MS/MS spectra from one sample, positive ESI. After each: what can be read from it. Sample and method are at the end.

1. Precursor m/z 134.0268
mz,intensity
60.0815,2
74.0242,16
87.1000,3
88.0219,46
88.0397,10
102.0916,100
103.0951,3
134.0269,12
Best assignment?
Composition C4H8NO2S+; not identified further. The spectrum may be mixed. Observed at 1.8 min. Collision energy 30.

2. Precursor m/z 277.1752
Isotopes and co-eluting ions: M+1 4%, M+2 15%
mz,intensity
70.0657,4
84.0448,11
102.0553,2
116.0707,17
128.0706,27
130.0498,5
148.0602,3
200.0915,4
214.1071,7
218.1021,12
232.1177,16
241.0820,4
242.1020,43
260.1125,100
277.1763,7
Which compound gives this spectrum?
Composition C12H25N2O5+; not identified further. This ion alone may not settle the call. Some main peaks are unassigned, so the spectrum may be mixed. Observed at 1.8 min. Collision energy 30.

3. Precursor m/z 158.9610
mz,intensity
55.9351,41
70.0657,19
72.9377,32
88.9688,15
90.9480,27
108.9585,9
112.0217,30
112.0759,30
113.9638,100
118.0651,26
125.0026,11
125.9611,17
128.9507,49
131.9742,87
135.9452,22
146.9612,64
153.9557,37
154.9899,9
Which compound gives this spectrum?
Likely inorganic or metal-containing ion. Estimated probability 0.80. Observed at 1.8 min. Collision energy 30.

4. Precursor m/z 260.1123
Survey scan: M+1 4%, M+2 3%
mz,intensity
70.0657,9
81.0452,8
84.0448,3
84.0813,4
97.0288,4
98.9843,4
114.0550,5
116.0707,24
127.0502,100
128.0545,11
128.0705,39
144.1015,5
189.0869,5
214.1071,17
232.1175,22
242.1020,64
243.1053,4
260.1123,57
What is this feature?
Composition C11H18NO6+; not identified further. This ion alone may not settle the call. Estimated probability 0.98. Observed at 1.8 min. Collision energy 30.
Peaks: m/z 260.1123 C11H18NO6+ (precursor); m/z 242.1020 C11H16NO5+ (H2O lost); m/z 232.1175 C10H18NO5+ (CO lost); m/z 214.1071 C10H16NO4+ (CH2O2 lost); m/z 144.1015 C7H14NO2+ (C4H4O4 lost); m/z 128.0705 C6H10NO2+ (C5H8O4 lost); m/z 116.0707 C5H10NO2+ (C6H8O4 lost); m/z 114.0550 C5H8NO2+ (C6H10O4 lost); m/z 97.0288 C5H5O2+ (C6H13NO4 lost); m/z 70.0657 C4H8N+ (C7H10O6 lost)

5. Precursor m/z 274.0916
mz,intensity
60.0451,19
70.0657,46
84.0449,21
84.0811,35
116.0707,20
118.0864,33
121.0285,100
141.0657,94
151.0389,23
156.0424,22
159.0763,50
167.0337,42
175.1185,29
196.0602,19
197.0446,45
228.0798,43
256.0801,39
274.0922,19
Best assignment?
Best ion formula, uncertain: C11H16NO7+. Estimated probability 0.86. The spectrum may be mixed. Observed at 1.8 min. Collision energy 30.
Peaks: m/z 274.0922 C11H16NO7+ (precursor); m/z 197.0446 C9H9O5+ (C2H7NO2 lost); m/z 196.0602 C9H10NO4+ (C2H6O3 lost); m/z 167.0337 C8H7O4+ (C3H9NO3 lost); m/z 156.0424 C7H8O4+•; m/z 151.0389 C8H7O3+ (C3H9NO4 lost); m/z 121.0285 C7H5O2+ (C4H11NO5 lost); m/z 118.0864 C5H12NO2+ (C6H4O5 lost); m/z 116.0707 C5H10NO2+ (C6H6O5 lost); m/z 84.0811 C5H10N+ (C6H6O7 lost); m/z 84.0449 C4H6NO+ (C7H10O6 lost); m/z 70.0657 C4H8N+; m/z 60.0451 C2H6NO+

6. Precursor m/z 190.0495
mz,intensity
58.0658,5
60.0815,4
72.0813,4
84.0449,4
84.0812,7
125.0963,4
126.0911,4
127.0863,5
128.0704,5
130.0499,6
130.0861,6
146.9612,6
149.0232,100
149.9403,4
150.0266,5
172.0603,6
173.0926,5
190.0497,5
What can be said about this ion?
Best ion formula, uncertain: C10H8NO3+. Estimated probability 0.83. The spectrum may be mixed. Observed at 1.8 min. Collision energy 30.
Peaks: m/z 190.0497 C10H8NO3+ (precursor); m/z 149.0232 C8H5O3+ (C2H3N lost)

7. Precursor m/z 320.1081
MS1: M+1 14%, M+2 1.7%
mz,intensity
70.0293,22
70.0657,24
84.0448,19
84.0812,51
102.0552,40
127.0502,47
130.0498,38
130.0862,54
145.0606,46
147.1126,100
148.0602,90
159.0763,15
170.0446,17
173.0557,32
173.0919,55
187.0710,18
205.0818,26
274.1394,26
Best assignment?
Tentatively Asp-Gly-Glu, NC(CC(=O)O)C(=O)NCC(=O)NC(CCC(=O)O)C(=O)O or a related isomer (C11H17N3O8, [M+H]+). Estimated probability 0.60. Observed at 1.8 min. Collision energy 30.
Chance of each structure for C11H17N3O8 [M+H]+: Asp-Gly-Glu, NC(CC(=O)O)C(=O)NCC(=O)NC(CCC(=O)O)C(=O)O: 0.60; none of these: 0.40
Peaks: m/z 205.0818 C7H13N2O5+ (C4H5NO3 lost); m/z 187.0710 C7H11N2O4+ (C4H7NO4 lost); m/z 173.0919 C7H13N2O3+ (C4H5NO5 lost); m/z 173.0557 C6H9N2O4+ (C5H9NO4 lost); m/z 170.0446 C7H8NO4+ (C4H10N2O4 lost); m/z 159.0763 C6H11N2O3+ (C5H7NO5 lost); m/z 148.0602 C5H10NO4+ (C6H8N2O4 lost); m/z 147.1126 C6H15N2O2+ (C5H3NO6 lost); m/z 145.0606 C5H9N2O3+ (C6H9NO5 lost); m/z 130.0862 C6H12NO2+ (C5H6N2O6 lost); m/z 130.0498 C5H8NO3+ (C6H10N2O5 lost); m/z 127.0502 C5H7N2O2+ (C6H11NO6 lost); m/z 102.0552 C4H8NO2+; m/z 84.0812 C5H10N+; m/z 84.0448 C4H6NO+; m/z 70.0657 C4H8N+; m/z 70.0293 C3H4NO+

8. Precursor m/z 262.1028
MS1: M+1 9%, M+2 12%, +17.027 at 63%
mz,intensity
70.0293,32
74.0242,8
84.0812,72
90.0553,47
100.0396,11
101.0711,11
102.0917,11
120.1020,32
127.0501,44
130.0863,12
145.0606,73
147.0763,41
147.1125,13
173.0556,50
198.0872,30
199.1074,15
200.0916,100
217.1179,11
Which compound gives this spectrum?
C9H16N3O6+; most likely C9H15N3O6 as [M+H]+. No structure assigned. Estimated probability 0.99. Observed at 1.8 min. Collision energy 30.
Peaks: m/z 198.0872 C8H12N3O3+ (CH2O2 + H2O lost); m/z 173.0556 C6H9N2O4+ (C3H7NO2 lost); m/z 147.1125 C6H15N2O2+ (C3HNO4 lost); m/z 147.0763 C5H11N2O3+ (C4H5NO3 lost); m/z 145.0606 C5H9N2O3+ (C4H7NO3 lost); m/z 130.0863 C6H12NO2+ (C3H4N2O4 lost); m/z 127.0501 C5H7N2O2+ (C4H9NO4 lost); m/z 120.1020 C5H14NO2+ (C4H2N2O4 lost); m/z 102.0917 C5H12NO+ (C4H4N2O5 lost); m/z 101.0711 C4H9N2O+ (C5H7NO5 lost); m/z 100.0396 C4H6NO2+ (C5H10N2O4 lost); m/z 90.0553 C3H8NO2+ (C6H8N2O4 lost); m/z 84.0812 C5H10N+ (C4H6N2O6 lost); m/z 74.0242 C2H4NO2+ (C7H12N2O4 lost); m/z 70.0293 C3H4NO+ (C6H12N2O5 lost)

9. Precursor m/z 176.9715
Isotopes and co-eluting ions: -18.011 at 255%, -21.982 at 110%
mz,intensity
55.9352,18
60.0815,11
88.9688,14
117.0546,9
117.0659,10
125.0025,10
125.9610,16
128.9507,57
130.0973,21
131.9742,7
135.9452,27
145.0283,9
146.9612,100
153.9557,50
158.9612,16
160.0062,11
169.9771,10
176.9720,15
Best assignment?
Likely inorganic or metal-containing ion. Estimated probability 0.80. Observed at 1.8 min. Collision energy 30.

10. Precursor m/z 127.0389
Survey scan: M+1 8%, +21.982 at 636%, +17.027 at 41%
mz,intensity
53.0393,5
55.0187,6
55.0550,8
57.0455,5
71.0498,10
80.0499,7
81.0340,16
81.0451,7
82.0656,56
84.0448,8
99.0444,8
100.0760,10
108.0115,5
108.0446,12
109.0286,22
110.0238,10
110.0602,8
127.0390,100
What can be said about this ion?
Best ion formula, uncertain: C6H7O3+. Observed at 1.8 min. Collision energy 30.

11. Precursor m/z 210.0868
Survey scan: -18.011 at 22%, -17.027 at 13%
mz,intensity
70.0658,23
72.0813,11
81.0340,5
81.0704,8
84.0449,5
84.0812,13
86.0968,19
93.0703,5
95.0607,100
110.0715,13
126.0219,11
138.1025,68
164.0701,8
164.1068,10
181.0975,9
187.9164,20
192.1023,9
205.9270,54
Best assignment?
Fragments with one fitting formula: 138.1025 C7H12N3+, 110.0715 C5H8N3+, 95.0607 C5H7N2+, 86.0968 C5H12N+, 84.0812 C5H10N+, 81.0704 C6H9+, 72.0813 C4H10N+, 70.0658 C4H8N+. Observed at 1.8 min. Collision energy 30.

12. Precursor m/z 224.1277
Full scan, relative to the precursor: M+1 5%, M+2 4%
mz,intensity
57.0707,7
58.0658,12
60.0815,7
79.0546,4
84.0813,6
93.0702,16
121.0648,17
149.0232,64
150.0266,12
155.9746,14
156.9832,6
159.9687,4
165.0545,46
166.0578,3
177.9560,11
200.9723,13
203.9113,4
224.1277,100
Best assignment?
Best ion formula, uncertain: C12H18NO3+. Observed at 1.8 min. Collision energy 30.

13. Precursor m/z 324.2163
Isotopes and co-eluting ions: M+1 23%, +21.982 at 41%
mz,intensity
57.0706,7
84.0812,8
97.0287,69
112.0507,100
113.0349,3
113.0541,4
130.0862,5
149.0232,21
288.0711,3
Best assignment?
Best ion formula, uncertain: C18H30NO4+. The call may need more than this one scan. Observed at 1.8 min. Collision energy 30.

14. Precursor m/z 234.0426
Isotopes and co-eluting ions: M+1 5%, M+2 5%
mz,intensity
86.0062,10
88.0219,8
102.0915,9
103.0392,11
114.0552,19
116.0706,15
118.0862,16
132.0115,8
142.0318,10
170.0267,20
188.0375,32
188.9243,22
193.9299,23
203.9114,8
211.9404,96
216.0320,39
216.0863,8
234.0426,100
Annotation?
Losses from the precursor: H2O to 216.0320, CH2O2 to 188.0375, CH2O2 + H2O to 170.0267. Fragments with one fitting formula: 116.0706 C5H10NO2+, 114.0552 C5H8NO2+, 103.0392 C4H7O3+. Observed at 1.8 min. Collision energy 30.

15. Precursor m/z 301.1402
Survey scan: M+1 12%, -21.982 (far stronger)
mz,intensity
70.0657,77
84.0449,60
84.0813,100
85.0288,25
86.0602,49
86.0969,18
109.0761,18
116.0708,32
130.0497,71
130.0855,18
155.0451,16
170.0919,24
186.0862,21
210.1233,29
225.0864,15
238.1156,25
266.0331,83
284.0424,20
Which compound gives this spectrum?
Fragments with one fitting formula: 155.0451 C6H7N2O3+, 130.0497 C5H8NO3+, 116.0708 C5H10NO2+, 109.0761 C6H9N2+, 86.0969 C5H12N+, 86.0602 C4H8NO+, 85.0288 C4H5O2+, 84.0813 C5H10N+, 84.0449 C4H6NO+, 70.0657 C4H8N+. Observed at 1.8 min. Collision energy 30.

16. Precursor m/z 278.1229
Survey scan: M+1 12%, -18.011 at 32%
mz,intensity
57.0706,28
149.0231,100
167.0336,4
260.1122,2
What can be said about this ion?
Best ion formula, uncertain: C11H20NO7+. Estimated probability 0.53. Observed at 1.8 min. Collision energy 30.
Peaks: m/z 149.0231 C8H5O3+ (C3H15NO4 lost); m/z 57.0706 C4H9+

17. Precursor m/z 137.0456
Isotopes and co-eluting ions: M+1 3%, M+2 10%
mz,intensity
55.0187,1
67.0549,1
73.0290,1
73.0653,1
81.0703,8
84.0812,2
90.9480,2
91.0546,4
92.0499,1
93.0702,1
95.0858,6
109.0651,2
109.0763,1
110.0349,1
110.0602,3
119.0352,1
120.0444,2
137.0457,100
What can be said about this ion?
Composition C5H5N4O+; not identified further. Observed at 1.8 min. Collision energy 30.

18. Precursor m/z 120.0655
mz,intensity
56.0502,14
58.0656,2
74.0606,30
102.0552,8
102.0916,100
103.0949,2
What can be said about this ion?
[M+H]+ of C4H9NO3, probably threonine, CC(O)C(N)C(=O)O. The spectrum may be mixed. Observed at 1.8 min. Collision energy 30.

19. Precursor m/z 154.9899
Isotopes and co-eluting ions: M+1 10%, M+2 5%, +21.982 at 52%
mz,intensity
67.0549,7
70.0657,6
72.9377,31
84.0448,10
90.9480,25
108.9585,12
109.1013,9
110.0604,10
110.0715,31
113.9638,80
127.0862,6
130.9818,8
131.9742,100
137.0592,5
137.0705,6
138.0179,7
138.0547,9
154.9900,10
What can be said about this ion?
Probably not a sample metabolite as such: iron adduct ion, FeC4H7N2O+. Estimated probability 0.95. Observed at 1.9 min. Collision energy 30.

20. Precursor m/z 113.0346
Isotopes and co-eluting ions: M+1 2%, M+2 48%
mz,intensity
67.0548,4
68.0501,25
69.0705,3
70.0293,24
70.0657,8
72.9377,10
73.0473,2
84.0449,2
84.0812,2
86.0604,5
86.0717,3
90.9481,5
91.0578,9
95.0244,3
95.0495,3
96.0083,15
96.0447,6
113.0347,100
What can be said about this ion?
Composition C4H5N2O2+; not identified further. Observed at 1.9 min. Collision energy 30.

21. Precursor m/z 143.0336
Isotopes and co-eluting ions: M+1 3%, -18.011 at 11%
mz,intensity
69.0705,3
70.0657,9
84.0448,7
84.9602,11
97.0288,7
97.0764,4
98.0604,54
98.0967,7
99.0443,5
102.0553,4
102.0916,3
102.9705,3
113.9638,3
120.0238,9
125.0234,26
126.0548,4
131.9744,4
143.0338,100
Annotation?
Losses from the precursor: H2O to 125.0234, CH2O2 to 97.0288. Fragments with one fitting formula: 125.0234 C6H5O3+, 99.0443 C5H7O2+, 97.0288 C5H5O2+. Observed at 1.9 min. Collision energy 30.

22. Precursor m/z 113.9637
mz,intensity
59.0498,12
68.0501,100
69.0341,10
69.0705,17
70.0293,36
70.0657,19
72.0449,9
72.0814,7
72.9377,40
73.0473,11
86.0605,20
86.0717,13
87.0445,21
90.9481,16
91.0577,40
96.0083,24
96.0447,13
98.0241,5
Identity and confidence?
No annotation. The spectrum may be mixed. Observed at 1.9 min. Collision energy 30.

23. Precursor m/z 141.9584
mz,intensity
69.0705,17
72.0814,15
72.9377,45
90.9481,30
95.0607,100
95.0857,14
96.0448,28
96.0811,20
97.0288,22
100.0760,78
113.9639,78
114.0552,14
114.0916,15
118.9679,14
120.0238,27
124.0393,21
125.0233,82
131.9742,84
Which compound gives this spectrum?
Losses from the precursor: CO to 113.9639. Observed at 1.9 min. Collision energy 30.

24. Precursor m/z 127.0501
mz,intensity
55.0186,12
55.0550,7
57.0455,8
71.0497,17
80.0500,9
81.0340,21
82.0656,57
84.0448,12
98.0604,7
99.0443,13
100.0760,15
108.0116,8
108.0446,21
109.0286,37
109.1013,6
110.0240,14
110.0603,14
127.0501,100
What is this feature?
C5H7N2O2+; most likely C5H6N2O2 as [M+H]+. No structure assigned. The spectrum may be mixed. Observed at 1.9 min. Collision energy 30.

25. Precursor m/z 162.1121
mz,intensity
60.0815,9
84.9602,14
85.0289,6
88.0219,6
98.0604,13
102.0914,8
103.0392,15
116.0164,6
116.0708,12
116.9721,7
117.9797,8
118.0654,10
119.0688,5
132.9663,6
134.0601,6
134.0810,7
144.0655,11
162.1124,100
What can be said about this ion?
Best ion formula, uncertain: C7H16NO3+. The spectrum may be mixed. Observed at 1.9 min. Collision energy 30.

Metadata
Organism or sample type: Mus musculus
Mass spectrometer: Thermo Q Exactive Orbitrap
Material: kidney
Method: positive mode
Time: day 21 after surgery
Treatment: sham surgery
Strain: C57BL/6
Study: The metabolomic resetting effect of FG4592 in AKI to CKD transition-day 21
